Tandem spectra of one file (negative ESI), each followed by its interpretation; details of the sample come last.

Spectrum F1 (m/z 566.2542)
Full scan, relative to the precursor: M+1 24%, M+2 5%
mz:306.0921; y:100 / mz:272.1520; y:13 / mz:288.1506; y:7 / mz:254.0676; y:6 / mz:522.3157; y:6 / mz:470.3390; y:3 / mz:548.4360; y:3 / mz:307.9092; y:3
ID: Formula candidates: C27H40N3O8S-, score 0.15. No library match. Retention 3902 s. Energy setting: 35.

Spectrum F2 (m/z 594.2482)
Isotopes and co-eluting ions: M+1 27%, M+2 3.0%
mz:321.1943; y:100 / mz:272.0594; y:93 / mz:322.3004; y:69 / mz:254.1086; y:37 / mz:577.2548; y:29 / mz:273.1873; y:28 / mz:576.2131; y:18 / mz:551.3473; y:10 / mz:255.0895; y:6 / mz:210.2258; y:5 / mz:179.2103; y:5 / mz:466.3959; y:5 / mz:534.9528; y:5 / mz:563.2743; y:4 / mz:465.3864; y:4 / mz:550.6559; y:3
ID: Formula candidates: C28H40N3O9S-, score 0.18. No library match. Retention 3870 s. Energy setting: 35.

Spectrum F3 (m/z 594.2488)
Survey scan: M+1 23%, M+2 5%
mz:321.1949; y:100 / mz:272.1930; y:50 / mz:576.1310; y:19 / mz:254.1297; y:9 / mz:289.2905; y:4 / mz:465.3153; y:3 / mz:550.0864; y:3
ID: Formula candidates: C28H40N3O9S-, score 0.16. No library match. Retention 3893 s. Energy setting: 35.

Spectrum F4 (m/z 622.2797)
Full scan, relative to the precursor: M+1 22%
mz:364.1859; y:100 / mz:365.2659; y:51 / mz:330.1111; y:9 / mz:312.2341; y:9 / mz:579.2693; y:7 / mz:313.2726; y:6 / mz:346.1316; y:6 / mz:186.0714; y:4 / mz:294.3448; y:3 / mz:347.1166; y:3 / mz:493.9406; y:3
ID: Formula candidates: C30H44N3O9S-, score 0.10. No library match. Retention 3850 s. Energy setting: 35.

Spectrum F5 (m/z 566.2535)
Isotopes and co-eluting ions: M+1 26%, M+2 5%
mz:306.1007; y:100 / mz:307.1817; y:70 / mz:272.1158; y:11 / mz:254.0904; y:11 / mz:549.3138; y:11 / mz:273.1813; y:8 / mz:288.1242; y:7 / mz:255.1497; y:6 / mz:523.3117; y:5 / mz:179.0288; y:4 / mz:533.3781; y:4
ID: Formula candidates: C27H40N3O8S-, score 0.27. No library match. Retention 3905 s. Energy setting: 35.

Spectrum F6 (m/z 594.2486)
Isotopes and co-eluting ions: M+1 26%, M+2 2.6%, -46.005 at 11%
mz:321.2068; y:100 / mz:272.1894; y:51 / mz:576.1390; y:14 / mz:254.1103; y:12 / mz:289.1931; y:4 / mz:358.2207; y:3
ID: Formula candidates: C24H40N3O14-, score 0.15; C28H40N3O9S-, score 0.15. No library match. Retention 3896 s. Energy setting: 35.

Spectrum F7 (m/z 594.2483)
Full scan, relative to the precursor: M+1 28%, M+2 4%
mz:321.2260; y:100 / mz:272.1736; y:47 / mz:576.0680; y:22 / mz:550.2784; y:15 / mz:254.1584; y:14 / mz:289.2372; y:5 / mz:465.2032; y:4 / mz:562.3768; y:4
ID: Formula candidates: C28H40N3O9S-, score 0.13. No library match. Retention 3853 s. Energy setting: 35.

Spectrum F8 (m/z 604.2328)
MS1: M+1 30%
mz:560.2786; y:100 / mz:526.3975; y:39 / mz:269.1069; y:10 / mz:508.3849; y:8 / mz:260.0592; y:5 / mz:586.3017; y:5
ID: Tentative composition C32H35ClN5O5-. Much of the strong signal is not assigned to this ion. Retention 3957 s. Energy setting: 35.

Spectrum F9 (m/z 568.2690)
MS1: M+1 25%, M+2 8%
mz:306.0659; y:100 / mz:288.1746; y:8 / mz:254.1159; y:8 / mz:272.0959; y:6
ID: Formula candidates: C27H42N3O8S-, score 0.13. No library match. Retention 3865 s. Energy setting: 35.

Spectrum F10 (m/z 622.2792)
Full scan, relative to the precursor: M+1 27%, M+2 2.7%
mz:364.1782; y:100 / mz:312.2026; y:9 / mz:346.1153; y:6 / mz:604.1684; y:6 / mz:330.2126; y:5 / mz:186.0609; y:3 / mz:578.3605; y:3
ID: Formula candidates: C31H45NO10P-, score 0.62. The first would be C31H46NO10P as [M-H]-. Assuming C31H45NO10P-: peaks explained: 364.1782 C19H26NO6-, 312.2026 C13H30NO7-. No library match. Retention 3852 s. Energy setting: 35.

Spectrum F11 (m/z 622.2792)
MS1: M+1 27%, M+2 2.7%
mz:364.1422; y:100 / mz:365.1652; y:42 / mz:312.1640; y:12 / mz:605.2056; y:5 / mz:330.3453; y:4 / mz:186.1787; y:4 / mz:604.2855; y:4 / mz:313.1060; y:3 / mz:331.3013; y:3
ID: Formula candidates: C30H44N3O9S-, score 0.16. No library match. Retention 3853 s. Energy setting: 35.

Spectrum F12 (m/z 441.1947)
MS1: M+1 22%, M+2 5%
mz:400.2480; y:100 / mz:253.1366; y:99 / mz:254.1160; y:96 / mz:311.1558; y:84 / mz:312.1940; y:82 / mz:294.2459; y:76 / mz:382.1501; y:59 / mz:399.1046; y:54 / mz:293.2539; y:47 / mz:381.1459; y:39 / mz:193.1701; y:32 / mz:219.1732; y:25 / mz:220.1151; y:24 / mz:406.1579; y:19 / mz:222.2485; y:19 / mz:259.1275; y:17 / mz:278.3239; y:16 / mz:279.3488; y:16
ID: Mass differences fit H2O + NH3 to 406.1579. No formula scored well. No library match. Retention 3938 s. Energy setting: 35.

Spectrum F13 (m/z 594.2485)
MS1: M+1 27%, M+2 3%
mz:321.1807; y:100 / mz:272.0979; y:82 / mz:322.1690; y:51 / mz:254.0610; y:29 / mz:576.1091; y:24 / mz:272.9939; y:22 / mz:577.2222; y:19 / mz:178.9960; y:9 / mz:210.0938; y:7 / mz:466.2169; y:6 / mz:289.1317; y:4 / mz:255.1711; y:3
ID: Mass differences fit NH3 to 577.2222. Formula candidates: C28H40N3O9S-, score 0.53. Assuming C28H40N3O9S-: main product ions: 577.2222 C28H37N2O9S-, 466.2169 C26H32N3O3S-, 322.1690 C14H28NO5S-, 321.1807 C17H25N2O4-, 272.0979 C8H18NO9-. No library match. Retention 3868 s. Energy setting: 35.

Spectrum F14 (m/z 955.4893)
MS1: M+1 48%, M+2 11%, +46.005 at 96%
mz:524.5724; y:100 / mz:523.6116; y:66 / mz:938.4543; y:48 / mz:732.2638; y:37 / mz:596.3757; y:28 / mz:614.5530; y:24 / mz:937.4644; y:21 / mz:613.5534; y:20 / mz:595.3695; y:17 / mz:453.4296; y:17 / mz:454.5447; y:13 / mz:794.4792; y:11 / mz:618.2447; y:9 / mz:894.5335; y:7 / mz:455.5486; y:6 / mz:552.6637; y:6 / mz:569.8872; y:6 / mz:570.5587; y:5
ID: Tentative composition C48H75O19-. Much of the strong signal is not assigned to this ion. Retention 3913 s. Energy setting: 35.

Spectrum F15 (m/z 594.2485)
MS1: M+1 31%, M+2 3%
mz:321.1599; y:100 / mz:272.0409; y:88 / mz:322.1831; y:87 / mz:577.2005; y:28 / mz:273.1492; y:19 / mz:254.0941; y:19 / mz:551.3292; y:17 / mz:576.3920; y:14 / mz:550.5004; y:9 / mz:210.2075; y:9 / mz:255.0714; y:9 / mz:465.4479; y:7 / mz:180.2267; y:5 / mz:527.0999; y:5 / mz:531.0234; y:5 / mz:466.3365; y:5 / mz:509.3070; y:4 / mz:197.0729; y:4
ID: Formula candidates: C28H40N3O9S-, score 0.25. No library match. Retention 3905 s. Energy setting: 35.

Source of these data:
Listed for the study as a whole: Petroselinum crispum, blank sample
Instrument: LTQ-FT (Thermo Fisher Scientific)
Sample metadata: treatment: cultivation shelf grown; tissue: root; organism: Petroselinum crispum
Project: LC-MS analysis of parsley
Repository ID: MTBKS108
